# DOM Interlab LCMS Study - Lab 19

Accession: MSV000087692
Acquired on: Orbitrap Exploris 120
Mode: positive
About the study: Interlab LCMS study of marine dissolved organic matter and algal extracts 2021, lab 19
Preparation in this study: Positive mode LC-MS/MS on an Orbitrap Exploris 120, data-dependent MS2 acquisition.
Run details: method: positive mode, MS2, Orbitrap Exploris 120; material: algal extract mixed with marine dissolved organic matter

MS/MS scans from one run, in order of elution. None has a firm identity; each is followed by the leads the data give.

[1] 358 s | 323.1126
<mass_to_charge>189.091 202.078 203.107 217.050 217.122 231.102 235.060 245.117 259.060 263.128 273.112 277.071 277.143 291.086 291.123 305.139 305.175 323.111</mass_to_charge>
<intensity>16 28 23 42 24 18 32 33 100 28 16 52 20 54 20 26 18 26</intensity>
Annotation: Ion C16H19O7+, likely [M+H]+ of C16H18O7; structure open. Confidence 0.83.
Peaks:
  189.091 C12H13O2+
  203.107 C13H15O2+
  217.050 C12H9O4+
  217.122 C14H17O2+
  231.102 C14H15O3+ (C2H4O4 lost)
  235.060 C12H11O5+ (C4H8O2 lost)
  245.117 C15H17O3+ (CH2O4 lost)
  259.060 C14H11O5+ (C2H8O2 lost)
  277.071 C14H13O6+ (C2H6O lost)
  291.086 C15H15O6+ (CH4O lost)
  323.111 C16H19O7+ precursor

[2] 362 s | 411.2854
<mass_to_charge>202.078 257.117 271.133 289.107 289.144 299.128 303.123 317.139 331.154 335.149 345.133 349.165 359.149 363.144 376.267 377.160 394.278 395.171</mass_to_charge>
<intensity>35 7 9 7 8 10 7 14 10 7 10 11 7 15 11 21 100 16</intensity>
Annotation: Unassigned.

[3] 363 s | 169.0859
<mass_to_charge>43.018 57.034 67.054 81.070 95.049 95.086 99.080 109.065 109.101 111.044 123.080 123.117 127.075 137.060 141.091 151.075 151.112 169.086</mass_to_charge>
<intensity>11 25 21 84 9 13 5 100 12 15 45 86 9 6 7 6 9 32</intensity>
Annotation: Ion C9H13O3+, likely [M+H]+ of C9H12O3; structure open. Confidence 0.75.
Peaks:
  43.018 C2H3O+
  57.034 C3H5O+
  67.054 C5H7+
  81.070 C6H9+ (C3H4O3 lost)
  95.049 C6H7O+ (C3H6O2 lost)
  95.086 C7H11+ (C2H2O3 lost)
  99.080 C6H11O+ (C3H2O2 lost)
  109.065 C7H9O+ (C2H4O2 lost)
  111.044 C6H7O2+ (C3H6O lost)
  127.075 C7H11O2+ (C2H2O lost)
  137.060 C8H9O2+ (CH4O lost)
  141.091 C8H13O2+ (CO lost)
  151.075 C9H11O2+ (H2O lost)
  169.086 C9H13O3+ precursor
